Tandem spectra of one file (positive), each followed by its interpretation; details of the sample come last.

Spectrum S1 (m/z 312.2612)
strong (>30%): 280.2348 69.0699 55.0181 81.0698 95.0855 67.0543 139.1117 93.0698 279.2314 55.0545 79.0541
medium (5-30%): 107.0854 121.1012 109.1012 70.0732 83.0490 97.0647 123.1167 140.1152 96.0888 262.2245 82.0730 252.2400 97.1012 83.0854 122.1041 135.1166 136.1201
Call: Composition C19H35O3+; not identified further. What was isolated is the M+1 isotope of that ion. (p = 0.91). Retention 8.4 min.

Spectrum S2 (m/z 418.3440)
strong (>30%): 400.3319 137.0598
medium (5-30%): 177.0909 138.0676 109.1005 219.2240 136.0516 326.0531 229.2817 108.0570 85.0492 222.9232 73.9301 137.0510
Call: By mass alone: 137.0598 C8H9O2+. Formula candidates: C25H44N3O2+ 0.10. Retention 8.8 min.

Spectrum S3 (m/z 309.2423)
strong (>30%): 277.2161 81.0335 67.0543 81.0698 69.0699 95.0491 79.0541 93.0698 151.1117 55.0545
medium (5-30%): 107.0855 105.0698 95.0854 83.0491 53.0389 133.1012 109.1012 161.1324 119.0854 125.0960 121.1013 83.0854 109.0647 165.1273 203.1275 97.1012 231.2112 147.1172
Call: Tentatively the lipid FA 18:3;O methyl ester (C19H32O3, [M+H]+). (p = 0.63). Retention 8.7 min.
Peak assignments: 53.0389 C4H5+; 55.0545 C4H7+; 67.0543 C5H7+; 69.0699 C5H9+; 79.0541 C6H7+; 81.0335 C5H5O+; 81.0698 C6H9+; 83.0491 C5H7O+; 83.0854 C6H11+; 93.0698 C7H9+; 95.0491 C6H7O+; 95.0854 C7H11+; 97.1012 C7H13+; 105.0698 C8H9+; 107.0855 C8H11+; 109.0647 C7H9O+; 109.1012 C8H13+; 119.0854 C9H11+; 121.1013 C9H13+; 125.0960 C8H13O+; 133.1012 C10H13+; 147.1172 C11H15+; 151.1117 C10H15O+; 161.1324 C12H17+; 165.1273 C11H17O+; 231.2112 C17H27+ loss of C2H6O3; 277.2161 C18H29O2+ loss of CH4O

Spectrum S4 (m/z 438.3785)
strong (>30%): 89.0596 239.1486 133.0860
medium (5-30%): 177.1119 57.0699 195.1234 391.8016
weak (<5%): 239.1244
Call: Likely formula C23H48O6 ([M+NH4]+, ion C23H52NO6+). (p = 0.89). Retention 8.4 min.
Possible structures for C23H48O6 [M+NH4]+ (probability): 2-[2-[2-[2-(2-tridecoxyethoxy)ethoxy]ethoxy]ethoxy]ethanol, CCCCCCCCCCCCCOCCOCCOCCOCCOCCO (0.13); CCCCCCCCCCCC(C)OCCOCCOCCOCCOCCO (in silico) (0.08); CCCCCCCC(CCCCC)OCCOCCOCCOCCOCCO (0.03); other (0.76)
Peak assignments: 57.0699 C4H9+; 195.1234 C8H19O5+; 239.1486 C10H23O6+

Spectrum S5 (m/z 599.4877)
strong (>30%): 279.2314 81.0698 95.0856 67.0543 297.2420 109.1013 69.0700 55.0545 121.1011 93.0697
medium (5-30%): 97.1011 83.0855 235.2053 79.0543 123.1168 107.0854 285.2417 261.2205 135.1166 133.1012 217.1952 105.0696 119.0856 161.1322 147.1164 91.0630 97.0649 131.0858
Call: Ion formula probably C35H67O7+. Retention 8.4 min.
Peak assignments: 55.0545 C4H7+; 67.0543 C5H7+; 69.0700 C5H9+; 79.0543 C6H7+; 81.0698 C6H9+; 83.0855 C6H11+; 93.0697 C7H9+; 95.0856 C7H11+; 97.0649 C6H9O+; 97.1011 C7H13+; 105.0696 C8H9+; 107.0854 C8H11+; 109.1013 C8H13+; 119.0856 C9H11+; 121.1011 C9H13+; 123.1168 C9H15+; 131.0858 C10H11+; 133.1012 C10H13+; 135.1166 C10H15+; 147.1164 C11H15+; 161.1322 C12H17+; 217.1952 C16H25+; 235.2053 C16H27O+; 261.2205 C18H29O+; 279.2314 C18H31O2+; 285.2417 C17H33O3+; 297.2420 C18H33O3+

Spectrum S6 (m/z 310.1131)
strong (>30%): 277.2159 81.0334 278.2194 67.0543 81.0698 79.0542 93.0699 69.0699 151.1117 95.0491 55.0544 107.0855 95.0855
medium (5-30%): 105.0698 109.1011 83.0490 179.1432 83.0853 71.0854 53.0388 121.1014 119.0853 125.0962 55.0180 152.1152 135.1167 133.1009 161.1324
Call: Composition C11H20NO9+; not identified further. A better scan would help confirm this. (p = 0.97). Retention 8.7 min.
Peak assignments: 53.0388 C4H5+; 55.0180 C3H3O+; 55.0544 C4H7+; 67.0543 C5H7+; 69.0699 C5H9+; 71.0854 C5H11+; 79.0542 C6H7+; 81.0334 C5H5O+; 81.0698 C6H9+; 83.0490 C5H7O+; 83.0853 C6H11+; 93.0699 C7H9+; 95.0491 C6H7O+; 95.0855 C7H11+; 105.0698 C8H9+; 107.0855 C8H11+; 109.1011 C8H13+; 119.0853 C9H11+; 121.1014 C9H13+; 125.0962 C8H13O+; 133.1009 C10H13+; 135.1167 C10H15+; 151.1117 C10H15O+

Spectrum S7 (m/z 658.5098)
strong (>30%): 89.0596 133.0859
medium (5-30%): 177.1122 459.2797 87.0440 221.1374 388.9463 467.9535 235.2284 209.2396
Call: Likely formula C33H68O11 ([M+NH4]+, ion C33H72NO11+). Class: Organooxygen compounds. (p = 0.78). Retention 8.4 min.
Possible structures for C33H68O11 [M+NH4]+ (probability): C13-Alcohol-10-ethoxylate, CCCCCCCCCCCCCOCCOCCOCCOCCOCCOCCOCCOCCOCCOCCO (0.23); CCCCCCCCCCCC(C)OCCOCCOCCOCCOCCOCCOCCOCCOCCOCCO (0.20); CC(C)CCCCCCCCCCOCCOCCOCCOCCOCCOCCOCCOCCOCCOCCO (0.05); other (0.52)
Peak assignments: 87.0440 C4H7O2+; 89.0596 C4H9O2+; 133.0859 C6H13O3+; 177.1122 C8H17O4+; 221.1374 C10H21O5+; 459.2797 C20H43O11+

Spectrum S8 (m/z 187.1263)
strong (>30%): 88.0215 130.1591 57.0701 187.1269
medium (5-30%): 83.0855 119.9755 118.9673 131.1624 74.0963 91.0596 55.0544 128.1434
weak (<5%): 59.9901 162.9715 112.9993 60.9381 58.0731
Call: [M+H]+ of C9H18N2S; best candidate, uncertain: 3-cyclohexyl-1,1-dimethylthiourea, CN(C)C(=S)NC1CCCCC1. A better scan would help confirm this. (p = 0.69). Retention 8.7 min.
Possible structures for C9H18N2S [M+H]+ (probability): 3-cyclohexyl-1,1-dimethylthiourea, CN(C)C(=S)NC1CCCCC1 (0.69); other (0.31)
Peak assignments: 55.0544 C4H7+; 57.0701 C4H9+; 59.9901 CH2NS+; 74.0963 C4H12N+; 83.0855 C6H11+; 88.0215 C3H6NS+ loss of C6H13N; 128.1434 C8H18N+ loss of CHNS; 187.1269 precursor

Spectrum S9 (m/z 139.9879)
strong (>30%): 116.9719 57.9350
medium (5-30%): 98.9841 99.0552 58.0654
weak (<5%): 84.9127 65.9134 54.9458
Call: Reads as inorganic or metal-containing ion. A better scan would help confirm this. (p = 0.78). Retention 8.5 min.

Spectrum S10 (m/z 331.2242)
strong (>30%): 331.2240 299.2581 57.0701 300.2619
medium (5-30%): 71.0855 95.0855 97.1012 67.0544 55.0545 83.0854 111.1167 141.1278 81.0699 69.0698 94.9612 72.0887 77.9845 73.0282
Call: Composition C19H32NaO3+; not identified further. Class: Fatty Acyls. Another ion of the same compound would help confirm this. (p = 0.98). Retention 8.7 min.
Peak assignments: 55.0545 C4H7+; 57.0701 C4H9+; 67.0544 C5H7+; 69.0698 C5H9+; 71.0855 C5H11+; 73.0282 C3H5O2+; 81.0699 C6H9+; 83.0854 C6H11+; 95.0855 C7H11+; 97.1012 C7H13+; 111.1167 C8H15+; 141.1278 C9H17O+; 331.2240 precursor

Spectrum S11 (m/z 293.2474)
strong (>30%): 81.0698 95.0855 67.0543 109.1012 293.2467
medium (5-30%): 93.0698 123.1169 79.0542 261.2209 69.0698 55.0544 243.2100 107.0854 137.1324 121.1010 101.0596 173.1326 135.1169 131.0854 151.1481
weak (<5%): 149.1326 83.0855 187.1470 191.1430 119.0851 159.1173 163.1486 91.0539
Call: Tentatively the lipid FA 18:3 methyl ester (C19H32O2, [M+H]+). (p = 0.59). Retention 8.5 min.
Peak assignments: 55.0544 C4H7+; 67.0543 C5H7+; 69.0698 C5H9+; 79.0542 C6H7+; 81.0698 C6H9+; 83.0855 C6H11+; 93.0698 C7H9+; 95.0855 C7H11+; 101.0596 C5H9O2+; 107.0854 C8H11+; 109.1012 C8H13+; 119.0851 C9H11+; 121.1010 C9H13+; 123.1169 C9H15+; 131.0854 C10H11+; 135.1169 C10H15+; 137.1324 C10H17+; 149.1326 C11H17+; 151.1481 C11H19+; 159.1173 C12H15+; 191.1430 C13H19O+; 243.2100 C18H27+ loss of CH6O2; 261.2209 C18H29O+ loss of CH4O; 293.2467 precursor

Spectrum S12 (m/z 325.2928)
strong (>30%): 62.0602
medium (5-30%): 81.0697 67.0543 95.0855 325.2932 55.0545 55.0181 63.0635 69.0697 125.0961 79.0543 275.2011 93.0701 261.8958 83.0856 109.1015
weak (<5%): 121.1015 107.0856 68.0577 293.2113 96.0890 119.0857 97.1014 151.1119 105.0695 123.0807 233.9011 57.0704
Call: Probably NAE 18:2, C20H37NO2, as [M+H]+. What was isolated is the M+1 isotope of that ion. (p = 0.88). Retention 8.4 min.

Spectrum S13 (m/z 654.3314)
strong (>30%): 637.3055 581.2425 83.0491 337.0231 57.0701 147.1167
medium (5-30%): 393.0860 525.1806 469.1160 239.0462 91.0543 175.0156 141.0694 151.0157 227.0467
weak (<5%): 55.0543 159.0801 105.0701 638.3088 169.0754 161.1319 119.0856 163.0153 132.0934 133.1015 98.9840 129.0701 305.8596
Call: [M+NH4]+ of C33H50O8P2; best candidate, uncertain: CC(C)(C)c1ccc(OP2(=O)OCC3(CO2)COP(=O)(Oc2ccc(C(C)(C)C)cc2C(C)(C)C)OC3)c(C(C)(C)C)c1. (p = 0.51). Retention 8.5 min.
Possible structures for C33H50O8P2 [M+NH4]+ (probability): CC(C)(C)c1ccc(OP2(=O)OCC3(CO2)COP(=O)(Oc2ccc(C(C)(C)C)cc2C(C)(C)C)OC3)c(C(C)(C)C)c1 (0.51); other (0.49)
Peak assignments: 55.0543 C4H7+; 57.0701 C4H9+; 83.0491 C5H7O+; 91.0543 C7H7+; 105.0701 C8H9+; 141.0694 C11H9+; 147.1167 C11H15+; 151.0157 C4H8O4P+; 159.0801 C11H11O+; 175.0156 C6H8O4P+; 227.0467 C10H12O4P+; 239.0462 C11H12O4P+; 337.0231 C11H15O8P2+; 393.0860 C15H23O8P2+; 469.1160 C21H27O8P2+; 525.1806 C25H35O8P2+; 581.2425 C29H43O8P2+ loss of C4H11N; 637.3055 C33H51O8P2+ loss of NH3

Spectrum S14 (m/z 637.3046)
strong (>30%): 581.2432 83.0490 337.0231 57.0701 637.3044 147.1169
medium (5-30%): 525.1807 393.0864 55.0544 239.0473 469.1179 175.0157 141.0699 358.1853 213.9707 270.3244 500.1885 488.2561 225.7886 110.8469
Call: Ion formula probably C33H51O8P2+. (p = 0.66). Retention 8.5 min.
Possible structures for C33H50O8P2 [M+H]+ (probability): CC(C)(C)c1ccc(OP2(=O)OCC3(CO2)COP(=O)(Oc2ccc(C(C)(C)C)cc2C(C)(C)C)OC3)c(C(C)(C)C)c1 (0.49); other (0.51)
Peak assignments: 55.0544 C4H7+; 57.0701 C4H9+; 83.0490 C5H7O+; 141.0699 C11H9+; 147.1169 C11H15+; 175.0157 C6H8O4P+; 239.0473 C11H12O4P+; 337.0231 C11H15O8P2+; 393.0864 C15H23O8P2+; 469.1179 C21H27O8P2+; 525.1807 C25H35O8P2+; 581.2432 C29H43O8P2+ loss of C4H8; 637.3044 precursor

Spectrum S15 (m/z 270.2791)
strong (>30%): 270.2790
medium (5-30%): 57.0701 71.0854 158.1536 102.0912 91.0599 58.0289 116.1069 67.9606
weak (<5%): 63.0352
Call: Likely formula C17H35NO ([M+H]+, ion C17H36NO+). (p = 0.88). Retention 8.6 min.
Possible structures for C17H35NO [M+H]+ (probability): N,N-bis(2-ethylhexyl)formamide, CCCCC(CC)CN(C=O)CC(CC)CCCC (0.27); N,N-dioctylformamide, CCCCCCCCN(C=O)CCCCCCCC (0.06); N-octylnonanamide, CCCCCCCCNC(=O)CCCCCCCC (0.04); other (0.63)
Peak assignments: 57.0701 C4H9+; 58.0289 C2H4NO+; 71.0854 C5H11+; 102.0912 C5H12NO+; 116.1069 C6H14NO+; 158.1536 C9H20NO+; 270.2790 precursor

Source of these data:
Sample origin: Mus musculus
Acquired on: Q Exactive
Preparation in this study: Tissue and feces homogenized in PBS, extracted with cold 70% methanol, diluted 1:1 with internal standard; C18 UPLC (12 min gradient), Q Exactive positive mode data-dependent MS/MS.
Material: feces
Genotype: Baat knockout
Extract: 70% methanol
Study: BAAT knockout mouse metabolome
Repository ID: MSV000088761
